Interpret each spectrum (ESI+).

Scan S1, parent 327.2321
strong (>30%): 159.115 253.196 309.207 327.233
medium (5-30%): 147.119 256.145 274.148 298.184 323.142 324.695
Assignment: Tentative composition C22H31O2+. Some main peaks are unassigned, so the spectrum may be mixed. Elutes at 4.1 min.

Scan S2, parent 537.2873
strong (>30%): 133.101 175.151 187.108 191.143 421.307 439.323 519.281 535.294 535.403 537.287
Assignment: Tentative composition C29H45O7S+. Elutes at 4.1 min.

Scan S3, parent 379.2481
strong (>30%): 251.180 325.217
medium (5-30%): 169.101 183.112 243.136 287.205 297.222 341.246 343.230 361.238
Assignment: Ion C22H35O5+, likely [M+H]+ of C22H34O5; structure open. Elutes at 4.1 min.
Fragment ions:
169.101 C13H13+
251.180 C19H23+
297.222 C21H29O+ loss of CH6O4
325.217 C22H29O2+ loss of 3 H2O
361.238 C22H33O4+ loss of H2O

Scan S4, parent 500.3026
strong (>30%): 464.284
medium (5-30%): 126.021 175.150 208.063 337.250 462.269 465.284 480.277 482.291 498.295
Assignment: Composition C26H46NO6S+; not identified further. Elutes at 4.2 min.

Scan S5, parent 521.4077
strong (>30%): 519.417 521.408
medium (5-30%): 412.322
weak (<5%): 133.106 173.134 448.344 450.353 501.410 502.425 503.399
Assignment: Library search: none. No formula scored well. Losses from the precursor: H2O to 503.399. Elutes at 4.2 min.

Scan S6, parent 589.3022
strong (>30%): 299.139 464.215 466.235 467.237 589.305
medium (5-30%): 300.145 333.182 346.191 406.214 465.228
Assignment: Ion C33H41N4O6+, likely [M+H]+ of C33H40N4O6; structure open. Class: Tetrapyrroles and derivatives. Elutes at 4.5 min.
Fragment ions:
299.139 C17H19N2O3+
333.182 C18H25N2O4+
346.191 C22H24N3O+
465.228 C28H33O6+
589.305 C33H41N4O6+ precursor
Ranked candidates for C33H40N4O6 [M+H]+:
CC=C1C(=CC2=NC(=Cc3[nH]c(CC4NC(=O)C(CC)=C4C)c(C)c3CCC(=O)O)C(CCC(=O)O)=C2C)NC(=O)C1C (in silico) 0.13
not listed 0.87

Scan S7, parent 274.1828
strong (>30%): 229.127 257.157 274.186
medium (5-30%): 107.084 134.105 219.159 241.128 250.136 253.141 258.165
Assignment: Tentative composition C14H28NO2S+. Elutes at 4.6 min.
Fragment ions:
229.127 C12H21O2S+ loss of C2H7N
257.157 C14H25O2S+ loss of NH3
274.186 C14H28NO2S+ precursor

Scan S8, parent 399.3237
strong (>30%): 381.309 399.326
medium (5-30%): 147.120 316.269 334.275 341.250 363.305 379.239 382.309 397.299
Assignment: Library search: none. No formula scored well. Elutes at 4.8 min.

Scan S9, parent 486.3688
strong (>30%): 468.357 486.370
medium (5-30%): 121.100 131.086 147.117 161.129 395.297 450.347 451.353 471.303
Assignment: Tentative composition C29H48N3O3+. Elutes at 4.8 min.

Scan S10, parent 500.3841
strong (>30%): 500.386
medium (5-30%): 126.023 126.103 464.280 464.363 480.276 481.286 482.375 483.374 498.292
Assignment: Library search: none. No formula scored well. Losses from the precursor: H2O to 482.375, 2 H2O to 464.363. Elutes at 4.9 min.

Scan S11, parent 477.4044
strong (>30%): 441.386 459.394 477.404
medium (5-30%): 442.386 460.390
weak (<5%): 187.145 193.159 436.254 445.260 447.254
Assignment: Ion C29H53N2O3+, likely [M+H]+ of C29H52N2O3; structure open. Elutes at 4.9 min.
Fragment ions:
187.145 C9H19N2O2+
193.159 C13H21O+
441.386 C29H49N2O+ loss of 2 H2O
459.394 C29H51N2O2+ loss of H2O
477.404 C29H53N2O3+ precursor

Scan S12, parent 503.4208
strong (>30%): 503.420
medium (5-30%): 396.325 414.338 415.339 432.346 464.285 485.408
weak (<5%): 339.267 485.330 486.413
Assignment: Tentative composition C31H55N2O3+. Elutes at 5.0 min.

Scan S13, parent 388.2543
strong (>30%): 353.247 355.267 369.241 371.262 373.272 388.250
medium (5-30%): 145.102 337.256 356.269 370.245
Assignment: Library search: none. No formula scored well. Losses from the precursor: H2O to 370.245. Elutes at 5.1 min.

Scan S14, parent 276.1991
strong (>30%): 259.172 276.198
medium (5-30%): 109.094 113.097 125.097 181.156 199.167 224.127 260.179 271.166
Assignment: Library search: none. Ranked ion formulas (unconfirmed): C14H30NO2S+ (33% of fragment height). Losses from the precursor: NH3 to 259.172. Low-mass fragments fit 113.097 C7H13O+. Elutes at 5.1 min.

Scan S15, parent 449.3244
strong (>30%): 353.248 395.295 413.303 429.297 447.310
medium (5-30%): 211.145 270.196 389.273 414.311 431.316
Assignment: Composition C27H45O5+; not identified further. A better scan would help confirm this. Elutes at 5.1 min.

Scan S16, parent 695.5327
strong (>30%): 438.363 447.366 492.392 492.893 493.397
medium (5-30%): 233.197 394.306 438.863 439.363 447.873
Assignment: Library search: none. No formula scored well. Elutes at 5.1 min.

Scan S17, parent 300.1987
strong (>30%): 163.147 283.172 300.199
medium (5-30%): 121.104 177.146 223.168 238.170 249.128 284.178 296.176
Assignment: Tentative composition C16H30NO2S+. Elutes at 5.1 min.
Fragment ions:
163.147 C12H19+
283.172 C16H27O2S+ loss of NH3
300.199 C16H30NO2S+ precursor

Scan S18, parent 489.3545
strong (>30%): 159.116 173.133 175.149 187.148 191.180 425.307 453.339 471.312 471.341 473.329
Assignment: Tentative composition C30H49O5+. A better scan would help confirm this. Elutes at 5.2 min.

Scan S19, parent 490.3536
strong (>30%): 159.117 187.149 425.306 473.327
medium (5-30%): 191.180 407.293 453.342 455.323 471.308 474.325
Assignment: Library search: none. No formula scored well. Losses from the precursor: NH3 to 473.327. Low-mass fragments fit 159.117 C12H15+. Elutes at 5.2 min.

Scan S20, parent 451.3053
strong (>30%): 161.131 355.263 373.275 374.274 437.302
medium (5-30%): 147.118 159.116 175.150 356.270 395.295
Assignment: Ion C26H43O6+, likely [M+H]+ of C26H42O6; structure open. Elutes at 5.3 min.

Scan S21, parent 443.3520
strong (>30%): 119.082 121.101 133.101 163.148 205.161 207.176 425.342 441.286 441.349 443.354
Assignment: Composition C29H47O3+; not identified further. Elutes at 5.4 min.

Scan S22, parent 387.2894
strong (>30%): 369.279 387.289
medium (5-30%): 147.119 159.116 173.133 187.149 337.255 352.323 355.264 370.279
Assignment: Composition C25H39O3+; not identified further. Class: Steroids and steroid derivatives. A better scan would help confirm this. Elutes at 5.8 min.
Fragment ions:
173.133 C13H17+
355.264 C24H35O2+ loss of CH4O
369.279 C25H37O2+ loss of H2O
387.289 C25H39O3+ precursor
Ranked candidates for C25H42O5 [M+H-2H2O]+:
COC(=O)CCC(C)C1CCC2C3C(O)C(O)C4CC(O)CCC4(C)C3CCC12C 0.07
COC(=O)CCC(C)C1CCC2C3C(O)CC4(O)CC(O)CCC4(C)C3CCC12C 0.04
not listed 0.89

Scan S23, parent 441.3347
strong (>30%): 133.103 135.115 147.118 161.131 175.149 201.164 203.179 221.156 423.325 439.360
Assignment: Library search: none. No formula scored well. Losses from the precursor: H2O to 423.325. Elutes at 5.9 min.

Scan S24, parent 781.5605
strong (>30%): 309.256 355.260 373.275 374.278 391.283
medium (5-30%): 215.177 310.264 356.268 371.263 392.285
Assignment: Tentative composition C48H77O8+. Another ion of the same compound would help confirm this. Elutes at 6.0 min.

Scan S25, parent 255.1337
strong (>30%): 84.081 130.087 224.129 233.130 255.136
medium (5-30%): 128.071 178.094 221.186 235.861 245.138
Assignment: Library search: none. No formula scored well. Low-mass fragments fit 84.081 C5H10N+. Commonly read as 84.081 (lysine or pipecolate immonium), though other structures fit. Elutes at 6.2 min.

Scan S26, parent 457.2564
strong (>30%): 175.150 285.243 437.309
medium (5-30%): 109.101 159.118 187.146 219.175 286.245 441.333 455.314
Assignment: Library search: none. No formula scored well. Low-mass fragments fit 109.101 C8H13+. Elutes at 6.6 min.

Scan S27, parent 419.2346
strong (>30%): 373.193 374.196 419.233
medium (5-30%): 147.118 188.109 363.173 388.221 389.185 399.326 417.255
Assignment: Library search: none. No formula scored well. Losses from the precursor: C2H6O to 373.193, C4H8 to 363.173. Elutes at 6.6 min.

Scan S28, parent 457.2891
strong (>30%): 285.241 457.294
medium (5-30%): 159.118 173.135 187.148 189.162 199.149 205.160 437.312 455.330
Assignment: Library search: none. No formula scored well. Elutes at 6.6 min.

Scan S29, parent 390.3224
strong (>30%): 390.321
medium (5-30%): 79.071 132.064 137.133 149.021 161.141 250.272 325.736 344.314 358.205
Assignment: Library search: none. No formula scored well. Low-mass fragments fit 137.133 C10H17+. Elutes at 6.7 min.

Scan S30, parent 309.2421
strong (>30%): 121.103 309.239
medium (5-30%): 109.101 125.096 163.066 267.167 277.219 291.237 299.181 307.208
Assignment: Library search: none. No formula scored well. Low-mass fragments fit 125.096 C8H13O+, 109.101 C8H13+. Elutes at 6.7 min.

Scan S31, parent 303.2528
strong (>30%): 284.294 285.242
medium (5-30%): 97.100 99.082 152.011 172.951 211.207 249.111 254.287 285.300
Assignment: Tentative composition C17H35O4+. Elutes at 6.8 min.

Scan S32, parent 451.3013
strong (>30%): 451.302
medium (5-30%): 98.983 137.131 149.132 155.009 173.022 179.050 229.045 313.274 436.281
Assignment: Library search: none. No formula scored well. Low-mass fragments fit 149.132 C11H17+. Elutes at 7.1 min.

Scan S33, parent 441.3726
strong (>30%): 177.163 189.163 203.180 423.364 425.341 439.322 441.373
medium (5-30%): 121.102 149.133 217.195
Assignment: Composition C30H49O2+; not identified further. Elutes at 7.3 min.
Fragment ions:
149.133 C11H17+
177.163 C13H21+
189.163 C14H21+
203.180 C15H23+
217.195 C16H25+
423.364 C30H47O+ loss of H2O
425.341 C29H45O2+ loss of CH4
441.373 C30H49O2+ precursor

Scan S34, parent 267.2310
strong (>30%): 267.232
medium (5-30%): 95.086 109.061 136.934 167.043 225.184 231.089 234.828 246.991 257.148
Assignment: Tentative composition C17H31O2+. Elutes at 7.5 min.

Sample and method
Sample origin: Mus musculus
Acquired on: maXis
Run details: treatment: poly I:C, no Streptococcus; material: cecum
Data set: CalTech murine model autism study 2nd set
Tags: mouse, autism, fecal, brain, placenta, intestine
